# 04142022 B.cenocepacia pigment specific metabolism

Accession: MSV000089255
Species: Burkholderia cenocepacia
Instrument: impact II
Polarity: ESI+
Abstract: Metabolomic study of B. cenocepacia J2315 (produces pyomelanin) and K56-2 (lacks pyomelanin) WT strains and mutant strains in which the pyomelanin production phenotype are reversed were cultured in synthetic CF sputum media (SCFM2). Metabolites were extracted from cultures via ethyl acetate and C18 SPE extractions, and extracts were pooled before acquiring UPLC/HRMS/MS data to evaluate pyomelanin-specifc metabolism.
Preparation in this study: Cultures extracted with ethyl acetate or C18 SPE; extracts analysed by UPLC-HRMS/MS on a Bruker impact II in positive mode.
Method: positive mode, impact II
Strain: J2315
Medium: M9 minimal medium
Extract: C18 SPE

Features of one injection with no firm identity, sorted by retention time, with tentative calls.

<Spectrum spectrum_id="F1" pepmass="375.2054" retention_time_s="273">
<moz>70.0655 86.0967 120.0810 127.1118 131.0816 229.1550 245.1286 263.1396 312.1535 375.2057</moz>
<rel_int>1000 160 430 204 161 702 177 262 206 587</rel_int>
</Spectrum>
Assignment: Small ions: 131.0816 C5H11N2O2+, 127.1118 C8H15O+, 120.0810 C8H10N+, 86.0967 C5H12N+, 70.0655 C4H8N+. Possible markers: 120.0810 (phenylalanine immonium), 86.0967 (leucine or isoleucine immonium), 70.0655 (proline immonium). Ranked ion formulas (unconfirmed): C16H31N4O4S+ 0.19. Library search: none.

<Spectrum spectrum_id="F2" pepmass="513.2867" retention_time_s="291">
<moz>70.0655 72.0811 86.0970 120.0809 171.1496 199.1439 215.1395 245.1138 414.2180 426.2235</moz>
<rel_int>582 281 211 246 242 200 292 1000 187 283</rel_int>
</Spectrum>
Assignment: Small ions: 171.1496 C9H19N2O+, 120.0809 C8H10N+, 86.0970 C5H12N+, 72.0811 C4H10N+, 70.0655 C4H8N+. Possible markers: 120.0809 (phenylalanine immonium), 86.0970 (leucine or isoleucine immonium), 70.0655 (proline immonium). No confident formula. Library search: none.

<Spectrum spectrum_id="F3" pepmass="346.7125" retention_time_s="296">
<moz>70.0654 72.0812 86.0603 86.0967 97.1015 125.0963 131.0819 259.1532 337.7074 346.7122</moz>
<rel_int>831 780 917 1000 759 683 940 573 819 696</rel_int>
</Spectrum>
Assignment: Small ions: 131.0819 C5H11N2O2+, 125.0963 C8H13O+, 97.1015 C7H13+, 86.0967 C5H12N+, 86.0603 C4H8NO+, 72.0812 C4H10N+, 70.0654 C4H8N+. Possible markers: 86.0967 (leucine or isoleucine immonium), 70.0654 (proline immonium). No confident formula. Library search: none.

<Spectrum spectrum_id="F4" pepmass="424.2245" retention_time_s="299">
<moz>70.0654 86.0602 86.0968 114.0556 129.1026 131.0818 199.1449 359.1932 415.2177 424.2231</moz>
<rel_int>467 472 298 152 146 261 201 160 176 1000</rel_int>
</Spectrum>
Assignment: Small ions: 131.0818 C5H11N2O2+, 129.1026 C6H13N2O+, 114.0556 C5H8NO2+, 86.0968 C5H12N+, 86.0602 C4H8NO+, 70.0654 C4H8N+. Possible markers: 86.0968 (leucine or isoleucine immonium), 70.0654 (proline immonium). No confident formula. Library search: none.

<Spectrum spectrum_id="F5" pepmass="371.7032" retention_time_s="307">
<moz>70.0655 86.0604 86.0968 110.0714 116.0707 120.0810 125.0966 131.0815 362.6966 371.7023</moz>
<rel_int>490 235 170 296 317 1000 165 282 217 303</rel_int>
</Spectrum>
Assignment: Small ions: 131.0815 C5H11N2O2+, 125.0966 C8H13O+, 120.0810 C8H10N+, 116.0707 C5H10NO2+, 110.0714 C5H8N3+, 86.0968 C5H12N+, 86.0604 C4H8NO+, 70.0655 C4H8N+. Possible markers: 120.0810 (phenylalanine immonium), 110.0714 (histidine immonium), 86.0968 (leucine or isoleucine immonium). No confident formula. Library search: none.

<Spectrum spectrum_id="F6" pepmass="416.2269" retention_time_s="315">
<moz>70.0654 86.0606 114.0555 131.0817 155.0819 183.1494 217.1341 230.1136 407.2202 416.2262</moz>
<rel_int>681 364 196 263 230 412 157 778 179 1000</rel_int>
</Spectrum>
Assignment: Small ions: 155.0819 C7H11N2O2+, 131.0817 C5H11N2O2+, 114.0555 C5H8NO2+, 86.0606 C4H8NO+, 70.0654 C4H8N+. Possible markers: 70.0654 (proline immonium). No confident formula. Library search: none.

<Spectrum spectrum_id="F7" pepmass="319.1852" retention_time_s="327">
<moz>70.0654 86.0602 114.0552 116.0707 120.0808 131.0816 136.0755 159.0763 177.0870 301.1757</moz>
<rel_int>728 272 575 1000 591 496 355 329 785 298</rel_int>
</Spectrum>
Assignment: Tentative composition C14H27N2O6+. Estimated probability 0.72.
Assigned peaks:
- m/z 301.1757 C14H25N2O5+
- m/z 177.0870 C6H13N2O4+
- m/z 159.0763 C6H11N2O3+
- m/z 136.0755 C8H10NO+
- m/z 131.0816 C5H11N2O2+
- m/z 120.0808 C8H10N+
- m/z 116.0707 C5H10NO2+
- m/z 114.0552 C5H8NO2+
- m/z 86.0602 C4H8NO+
- m/z 70.0654 C4H8N+

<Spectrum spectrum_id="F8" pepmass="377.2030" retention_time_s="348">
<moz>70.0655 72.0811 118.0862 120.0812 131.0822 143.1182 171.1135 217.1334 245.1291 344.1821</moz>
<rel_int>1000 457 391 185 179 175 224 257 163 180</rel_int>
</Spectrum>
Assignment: Small ions: 143.1182 C7H15N2O+, 120.0812 C8H10N+, 118.0862 C5H12NO2+, 72.0811 C4H10N+, 70.0655 C4H8N+. Possible markers: 120.0812 (phenylalanine immonium), 70.0655 (proline immonium). Ranked ion formulas (unconfirmed): C15H29N4O7+ 0.21. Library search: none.

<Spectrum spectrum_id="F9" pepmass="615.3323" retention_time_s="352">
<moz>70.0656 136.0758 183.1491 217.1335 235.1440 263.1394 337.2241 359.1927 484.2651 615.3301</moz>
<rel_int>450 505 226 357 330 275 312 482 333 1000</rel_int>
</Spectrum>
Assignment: Small ions: 136.0758 C8H10NO+, 70.0656 C4H8N+. Possible markers: 136.0758 (tyrosine immonium), 70.0656 (proline immonium). No confident formula. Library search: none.

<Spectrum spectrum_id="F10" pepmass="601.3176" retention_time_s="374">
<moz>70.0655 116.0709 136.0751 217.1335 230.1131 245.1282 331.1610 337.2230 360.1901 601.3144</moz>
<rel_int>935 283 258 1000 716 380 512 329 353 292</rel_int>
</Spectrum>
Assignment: Small ions: 116.0709 C5H10NO2+, 70.0655 C4H8N+. Possible markers: 70.0655 (proline immonium). No confident formula. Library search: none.

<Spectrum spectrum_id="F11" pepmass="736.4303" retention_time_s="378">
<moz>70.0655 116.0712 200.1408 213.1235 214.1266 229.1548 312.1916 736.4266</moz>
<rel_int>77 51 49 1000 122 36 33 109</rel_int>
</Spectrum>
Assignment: Small ions: 116.0712 C5H10NO2+, 70.0655 C4H8N+. No confident formula. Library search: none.

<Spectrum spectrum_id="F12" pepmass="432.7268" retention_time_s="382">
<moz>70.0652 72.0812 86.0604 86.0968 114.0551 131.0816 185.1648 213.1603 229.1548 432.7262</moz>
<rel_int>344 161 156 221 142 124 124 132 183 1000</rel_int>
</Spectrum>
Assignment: Small ions: 131.0816 C5H11N2O2+, 114.0551 C5H8NO2+, 86.0968 C5H12N+, 86.0604 C4H8NO+, 72.0812 C4H10N+, 70.0652 C4H8N+. Possible markers: 86.0968 (leucine or isoleucine immonium), 70.0652 (proline immonium). No confident formula. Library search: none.

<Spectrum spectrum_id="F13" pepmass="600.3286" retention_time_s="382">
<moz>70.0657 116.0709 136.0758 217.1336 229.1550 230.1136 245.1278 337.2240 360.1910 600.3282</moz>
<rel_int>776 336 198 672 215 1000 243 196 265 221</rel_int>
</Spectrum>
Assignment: Small ions: 136.0758 C8H10NO+, 116.0709 C5H10NO2+, 70.0657 C4H8N+. Possible markers: 136.0758 (tyrosine immonium), 70.0657 (proline immonium). No confident formula. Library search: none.

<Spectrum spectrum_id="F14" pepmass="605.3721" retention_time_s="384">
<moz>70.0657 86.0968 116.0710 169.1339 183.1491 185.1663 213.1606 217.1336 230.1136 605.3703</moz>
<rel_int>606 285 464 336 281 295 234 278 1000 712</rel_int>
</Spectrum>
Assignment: Small ions: 169.1339 C9H17N2O+, 116.0710 C5H10NO2+, 86.0968 C5H12N+, 70.0657 C4H8N+. Possible markers: 86.0968 (leucine or isoleucine immonium), 70.0657 (proline immonium). No confident formula. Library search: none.

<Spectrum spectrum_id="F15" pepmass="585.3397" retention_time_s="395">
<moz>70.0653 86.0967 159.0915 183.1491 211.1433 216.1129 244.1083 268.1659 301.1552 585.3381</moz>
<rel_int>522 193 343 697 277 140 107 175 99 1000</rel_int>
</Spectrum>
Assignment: Tentative composition C30H45N6O6+. Estimated probability 0.61.
Possible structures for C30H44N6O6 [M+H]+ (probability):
- 34% CCC(C)C1NC(=O)C2CCCN2C(=O)CNC(=O)C(C)NC(=O)C(Cc2ccccc2)NC(=O)C(C(C)C)NC1=O
- 66% none of these
Assigned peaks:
- m/z 585.3381 C30H45N6O6+ (precursor)
- m/z 301.1552 C17H21N2O3+
- m/z 268.1659 C13H22N3O3+
- m/z 244.1083 C13H14N3O2+
- m/z 216.1129 C12H14N3O+
- m/z 211.1433 C11H19N2O2+
- m/z 183.1491 C10H19N2O+
- m/z 159.0915 C10H11N2+
- m/z 86.0967 C5H12N+
- m/z 70.0653 C4H8N+

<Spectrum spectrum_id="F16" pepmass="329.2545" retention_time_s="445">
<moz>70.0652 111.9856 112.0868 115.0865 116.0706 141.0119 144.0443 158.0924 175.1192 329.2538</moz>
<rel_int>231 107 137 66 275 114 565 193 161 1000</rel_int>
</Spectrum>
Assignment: Tentatively C10:0 N-Acyl Arginine, CCCCCCCCCC(=O)NC(CCCNC(=N)N)C(=O)O or a related isomer (C16H32N4O3, [M+H]+). This structure is predicted, not taken from a compound database. Class: Carboxylic acids and derivatives. Estimated probability 0.50.
Possible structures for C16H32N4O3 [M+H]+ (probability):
- 50% C10:0 N-Acyl Arginine, CCCCCCCCCC(=O)NC(CCCNC(=N)N)C(=O)O (in silico)
- 50% none of these
Assigned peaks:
- m/z 329.2538 C16H33N4O3+ (precursor)
- m/z 175.1192 C6H15N4O2+
- m/z 158.0924 C6H12N3O2+
- m/z 144.0443 C9H6NO+
- m/z 116.0706 C5H10NO2+
- m/z 115.0865 C5H11N2O+
- m/z 112.0868 C5H10N3+
- m/z 70.0652 C4H8N+

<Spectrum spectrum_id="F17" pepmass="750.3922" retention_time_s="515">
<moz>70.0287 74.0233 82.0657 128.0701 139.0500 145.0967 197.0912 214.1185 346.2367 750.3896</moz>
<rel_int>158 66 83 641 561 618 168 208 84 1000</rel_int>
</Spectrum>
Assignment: Small ions: 145.0967 C6H13N2O2+, 139.0500 C6H7N2O2+, 82.0657 C5H8N+, 74.0233 C2H4NO2+, 70.0287 C3H4NO+. No confident formula. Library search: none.

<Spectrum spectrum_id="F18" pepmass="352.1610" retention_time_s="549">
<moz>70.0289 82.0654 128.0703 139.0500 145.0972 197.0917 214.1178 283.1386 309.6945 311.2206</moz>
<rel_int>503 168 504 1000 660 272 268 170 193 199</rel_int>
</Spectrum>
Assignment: Small ions: 145.0972 C6H13N2O2+, 139.0500 C6H7N2O2+, 82.0654 C5H8N+, 70.0289 C3H4NO+. Ranked ion formulas (unconfirmed): C15H22N5O5+ 0.36. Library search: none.

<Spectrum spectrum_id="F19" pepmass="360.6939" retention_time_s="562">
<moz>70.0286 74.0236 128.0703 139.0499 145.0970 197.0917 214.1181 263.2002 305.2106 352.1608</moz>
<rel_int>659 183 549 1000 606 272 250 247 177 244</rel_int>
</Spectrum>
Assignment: Small ions: 145.0970 C6H13N2O2+, 139.0499 C6H7N2O2+, 74.0236 C2H4NO2+, 70.0286 C3H4NO+. No confident formula. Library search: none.

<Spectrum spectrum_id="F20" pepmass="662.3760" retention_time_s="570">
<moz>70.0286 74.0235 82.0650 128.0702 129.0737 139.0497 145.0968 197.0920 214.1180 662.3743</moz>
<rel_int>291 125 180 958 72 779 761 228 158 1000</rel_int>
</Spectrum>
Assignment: Small ions: 145.0968 C6H13N2O2+, 139.0497 C6H7N2O2+, 82.0650 C5H8N+, 74.0235 C2H4NO2+, 70.0286 C3H4NO+. No confident formula. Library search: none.

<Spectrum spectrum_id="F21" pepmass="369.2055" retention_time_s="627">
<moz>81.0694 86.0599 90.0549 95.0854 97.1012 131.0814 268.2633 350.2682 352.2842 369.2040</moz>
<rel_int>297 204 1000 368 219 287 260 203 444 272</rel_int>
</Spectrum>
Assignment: Tentative composition C23H29O4+. Much of the strong signal is not assigned to this ion.

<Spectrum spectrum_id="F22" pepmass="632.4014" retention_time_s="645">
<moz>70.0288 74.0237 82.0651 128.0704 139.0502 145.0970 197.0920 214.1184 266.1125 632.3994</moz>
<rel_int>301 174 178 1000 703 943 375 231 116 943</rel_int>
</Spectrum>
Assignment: Small ions: 145.0970 C6H13N2O2+, 139.0502 C6H7N2O2+, 82.0651 C5H8N+, 74.0237 C2H4NO2+, 70.0288 C3H4NO+. Ranked ion formulas (unconfirmed): C33H54N5O7+ 0.18. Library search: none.
